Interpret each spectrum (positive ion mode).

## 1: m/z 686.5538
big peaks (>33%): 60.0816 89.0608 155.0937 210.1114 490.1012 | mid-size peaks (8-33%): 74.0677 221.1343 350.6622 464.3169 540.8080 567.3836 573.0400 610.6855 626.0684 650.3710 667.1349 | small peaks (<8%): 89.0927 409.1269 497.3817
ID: Ranked ion formulas (unconfirmed): C46H72NO3+ (48% of fragment height); C39H76NO8+ (48% of fragment height). Observed at 912 s.

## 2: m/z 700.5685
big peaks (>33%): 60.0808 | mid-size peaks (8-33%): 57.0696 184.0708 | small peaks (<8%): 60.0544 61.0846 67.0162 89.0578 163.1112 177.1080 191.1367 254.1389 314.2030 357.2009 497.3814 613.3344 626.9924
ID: Unassigned. Observed at 917 s.

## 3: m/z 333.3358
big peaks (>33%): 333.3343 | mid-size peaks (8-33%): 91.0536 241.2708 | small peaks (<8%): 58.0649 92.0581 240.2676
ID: Tentative composition C23H42N+. The selected precursor is its M+1 isotope peak. (p = 0.82). Observed at 922 s.

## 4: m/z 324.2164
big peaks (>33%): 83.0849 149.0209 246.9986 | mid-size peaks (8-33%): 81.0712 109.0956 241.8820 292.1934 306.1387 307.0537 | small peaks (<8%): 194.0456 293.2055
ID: Tentative composition C18H30NO4+. This scan alone may not settle the call. Some main peaks are unassigned, so the spectrum may be mixed. Observed at 947 s.

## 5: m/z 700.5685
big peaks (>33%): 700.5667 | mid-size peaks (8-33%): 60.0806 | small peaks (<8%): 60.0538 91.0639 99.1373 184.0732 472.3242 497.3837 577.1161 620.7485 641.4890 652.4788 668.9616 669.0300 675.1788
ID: Precursor loses C3H9N to 641.4890. Ranked ion formulas (unconfirmed): C47H74NO3+ (55% of fragment height). Observed at 953 s.

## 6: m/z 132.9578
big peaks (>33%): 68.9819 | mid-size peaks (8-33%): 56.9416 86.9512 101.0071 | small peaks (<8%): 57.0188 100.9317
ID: Reads as inorganic or metal-containing ion. (p = 0.80). Observed at 960 s.

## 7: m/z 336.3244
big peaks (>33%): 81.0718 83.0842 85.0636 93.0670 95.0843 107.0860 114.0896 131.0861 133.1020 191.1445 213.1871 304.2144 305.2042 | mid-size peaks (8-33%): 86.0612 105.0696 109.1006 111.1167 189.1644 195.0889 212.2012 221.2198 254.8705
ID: Ranked ion formulas (unconfirmed): C22H42NO+ (52% of fragment height). Observed at 962 s.

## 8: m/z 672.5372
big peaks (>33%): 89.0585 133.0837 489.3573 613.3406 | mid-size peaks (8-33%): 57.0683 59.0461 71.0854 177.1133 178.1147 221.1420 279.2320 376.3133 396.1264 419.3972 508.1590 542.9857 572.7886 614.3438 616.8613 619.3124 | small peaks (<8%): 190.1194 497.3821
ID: No annotation. Observed at 964 s.

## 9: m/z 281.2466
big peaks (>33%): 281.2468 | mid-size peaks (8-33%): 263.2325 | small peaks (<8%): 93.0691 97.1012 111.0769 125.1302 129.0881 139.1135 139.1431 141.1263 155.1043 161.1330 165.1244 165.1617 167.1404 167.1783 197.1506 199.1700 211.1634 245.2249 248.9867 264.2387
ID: Likely formula C18H32O2 ([M+H]+, ion C18H33O2+). (p = 0.82). Observed at 970 s.
Peaks: 93.0691 C7H9+ | 97.1012 C7H13+ | 125.1302 C9H17+ | 141.1263 C9H17O+ | 155.1043 C9H15O2+ | 165.1617 C12H21+ | 167.1783 C12H23+ | 197.1506 C12H21O2+ (C6H12 lost) | 199.1700 C12H23O2+ (C6H10 lost) | 245.2249 C18H29+ (2 H2O lost) | 281.2468 C18H33O2+ precursor

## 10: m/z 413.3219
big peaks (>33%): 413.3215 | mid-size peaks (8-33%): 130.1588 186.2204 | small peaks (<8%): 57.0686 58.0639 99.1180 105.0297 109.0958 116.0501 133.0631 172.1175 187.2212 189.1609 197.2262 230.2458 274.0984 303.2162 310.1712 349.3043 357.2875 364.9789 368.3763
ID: No confident match or formula. Observed at 971 s.

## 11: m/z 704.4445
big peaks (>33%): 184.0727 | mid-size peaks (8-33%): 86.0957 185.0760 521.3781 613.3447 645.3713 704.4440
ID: Likely formula C36H66NO10P ([M+H]+, ion C36H67NO10P+). Class: Glycerophospholipids. (p = 0.78). Observed at 972 s.
Peaks: 86.0957 C5H12N+ | 184.0727 C5H15NO4P+ | 645.3713 C33H58O10P+ (C3H9N lost) | 704.4440 C36H67NO10P+ precursor

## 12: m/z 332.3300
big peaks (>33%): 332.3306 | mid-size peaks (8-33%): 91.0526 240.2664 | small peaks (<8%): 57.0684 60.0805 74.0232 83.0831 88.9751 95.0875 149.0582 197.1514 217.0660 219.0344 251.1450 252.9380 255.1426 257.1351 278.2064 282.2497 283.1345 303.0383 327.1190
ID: [M]+ of C23H42N; a weak lead is Benzyl-dimethyl-tetradecylammonium, CCCCCCCCCCCCCC[N+](C)(C)Cc1ccccc1 or something close to it. (p = 0.56). Observed at 973 s.
Peaks: 57.0684 C4H9+ | 60.0805 C3H10N+ | 91.0526 C7H7+ | 240.2664 C16H34N+ (C7H8 lost) | 332.3306 C23H42N+ precursor
Structure candidates for C23H42N [M]+, most likely first: Benzyl-dimethyl-tetradecylammonium, CCCCCCCCCCCCCC[N+](C)(C)Cc1ccccc1, p=56% | other, p=44%

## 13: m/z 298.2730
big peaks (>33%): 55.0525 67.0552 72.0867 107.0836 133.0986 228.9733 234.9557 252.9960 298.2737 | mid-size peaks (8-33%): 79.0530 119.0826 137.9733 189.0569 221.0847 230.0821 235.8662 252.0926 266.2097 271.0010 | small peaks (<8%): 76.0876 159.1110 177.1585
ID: Tentative composition C18H36NO2+. Some main peaks are unassigned, so the spectrum may be mixed. Observed at 973 s.

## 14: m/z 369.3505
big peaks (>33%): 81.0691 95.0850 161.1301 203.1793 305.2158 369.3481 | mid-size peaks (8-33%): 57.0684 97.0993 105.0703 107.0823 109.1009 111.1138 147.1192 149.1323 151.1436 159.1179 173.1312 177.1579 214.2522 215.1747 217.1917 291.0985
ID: Tentative composition C27H45+. Observed at 975 s.

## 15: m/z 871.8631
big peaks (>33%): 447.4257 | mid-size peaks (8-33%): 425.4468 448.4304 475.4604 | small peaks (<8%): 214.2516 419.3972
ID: Tentative composition C54H112N4NaO2+. This ion alone may not settle the call. (p = 0.59). Observed at 976 s.
Peaks: 214.2516 C14H32N+ | 425.4468 C27H57N2O+

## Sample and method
Species: Mus musculus
Mass spectrometer: 6545 Q-TOF LC/MS
Run details: extract: chloroform-methanol-water (1:3:1); latitude and longitude as deposited: 40.00 N, 83.02 W; health: ARDS model; material: bronchoalveolar lavage fluid; treatment: LPS-induced ARDS, no EV
Study: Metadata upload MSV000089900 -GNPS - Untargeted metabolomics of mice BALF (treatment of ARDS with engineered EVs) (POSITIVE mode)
Tags: BALF, Mouse, ARDS, Extracellular vesicles
